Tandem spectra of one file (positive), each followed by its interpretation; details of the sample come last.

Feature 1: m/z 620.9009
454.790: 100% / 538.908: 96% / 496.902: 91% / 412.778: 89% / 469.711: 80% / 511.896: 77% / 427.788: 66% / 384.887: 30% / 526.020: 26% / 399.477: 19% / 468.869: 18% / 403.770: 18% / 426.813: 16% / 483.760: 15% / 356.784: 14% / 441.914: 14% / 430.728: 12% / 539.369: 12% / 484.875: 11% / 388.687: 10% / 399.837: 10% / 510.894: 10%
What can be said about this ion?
Likely inorganic or metal-containing ion. Retention 46.3 min.

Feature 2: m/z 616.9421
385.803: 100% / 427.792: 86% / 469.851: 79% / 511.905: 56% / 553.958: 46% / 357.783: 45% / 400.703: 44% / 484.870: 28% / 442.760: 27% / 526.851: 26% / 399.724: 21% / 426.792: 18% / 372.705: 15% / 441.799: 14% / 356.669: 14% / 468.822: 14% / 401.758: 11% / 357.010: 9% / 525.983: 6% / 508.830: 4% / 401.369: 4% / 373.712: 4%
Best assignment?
Likely inorganic or metal-containing ion. Retention 46.3 min.

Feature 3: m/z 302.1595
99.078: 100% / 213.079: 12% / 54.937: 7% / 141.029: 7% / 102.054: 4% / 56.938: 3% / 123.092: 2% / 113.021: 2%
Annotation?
The ion is C14H24NO6+. A better scan would help confirm this. Some main peaks are unassigned, so the spectrum may be mixed. Retention 46.3 min.

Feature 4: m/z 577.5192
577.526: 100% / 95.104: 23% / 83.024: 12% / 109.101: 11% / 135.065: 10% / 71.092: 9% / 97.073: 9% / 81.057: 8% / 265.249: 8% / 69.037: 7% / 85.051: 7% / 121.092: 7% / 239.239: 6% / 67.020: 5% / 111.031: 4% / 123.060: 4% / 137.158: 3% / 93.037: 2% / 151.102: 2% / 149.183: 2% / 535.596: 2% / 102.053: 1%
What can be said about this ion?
Unassigned. Retention 46.3 min.

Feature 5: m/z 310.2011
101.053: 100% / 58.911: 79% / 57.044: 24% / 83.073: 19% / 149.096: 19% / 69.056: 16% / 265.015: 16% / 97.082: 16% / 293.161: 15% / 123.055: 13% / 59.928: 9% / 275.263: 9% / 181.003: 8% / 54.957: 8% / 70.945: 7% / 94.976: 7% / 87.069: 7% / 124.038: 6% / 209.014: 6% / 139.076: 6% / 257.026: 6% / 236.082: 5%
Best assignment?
Best ion formula, uncertain: C17H28NO4+. Some main peaks are unassigned, so the spectrum may be mixed. Retention 46.3 min.

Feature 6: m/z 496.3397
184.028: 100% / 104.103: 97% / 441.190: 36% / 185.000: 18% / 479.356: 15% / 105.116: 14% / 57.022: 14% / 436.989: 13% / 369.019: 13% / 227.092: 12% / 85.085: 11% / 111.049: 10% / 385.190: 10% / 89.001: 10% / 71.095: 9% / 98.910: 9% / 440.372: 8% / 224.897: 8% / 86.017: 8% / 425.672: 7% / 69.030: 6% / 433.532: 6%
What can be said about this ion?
The ion is C24H51NO7P+. Some main peaks are unassigned, so the spectrum may be mixed. Retention 46.3 min.

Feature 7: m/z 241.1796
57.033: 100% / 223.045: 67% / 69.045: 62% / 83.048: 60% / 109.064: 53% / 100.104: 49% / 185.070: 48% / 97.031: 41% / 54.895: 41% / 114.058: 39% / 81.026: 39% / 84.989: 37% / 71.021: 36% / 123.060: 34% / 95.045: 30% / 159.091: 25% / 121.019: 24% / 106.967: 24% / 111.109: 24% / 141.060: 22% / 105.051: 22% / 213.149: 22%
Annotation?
Best ion formula, uncertain: C14H25O3+. Some main peaks are unassigned, so the spectrum may be mixed. Retention 46.3 min.

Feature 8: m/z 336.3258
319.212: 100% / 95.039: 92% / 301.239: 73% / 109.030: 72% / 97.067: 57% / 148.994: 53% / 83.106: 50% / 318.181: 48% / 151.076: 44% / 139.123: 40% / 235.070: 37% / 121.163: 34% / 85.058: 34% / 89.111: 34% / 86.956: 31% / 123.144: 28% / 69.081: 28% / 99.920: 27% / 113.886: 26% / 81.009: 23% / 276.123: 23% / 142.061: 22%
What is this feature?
Unassigned. Retention 46.3 min.

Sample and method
Organism or sample type: Homo sapiens
MS platform: Orbitrap Eclipse
Run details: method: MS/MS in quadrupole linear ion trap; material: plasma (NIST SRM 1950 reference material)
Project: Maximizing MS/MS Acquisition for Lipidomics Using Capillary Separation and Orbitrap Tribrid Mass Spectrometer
Keywords: lipidomics, nanoLC, tribrid instrument
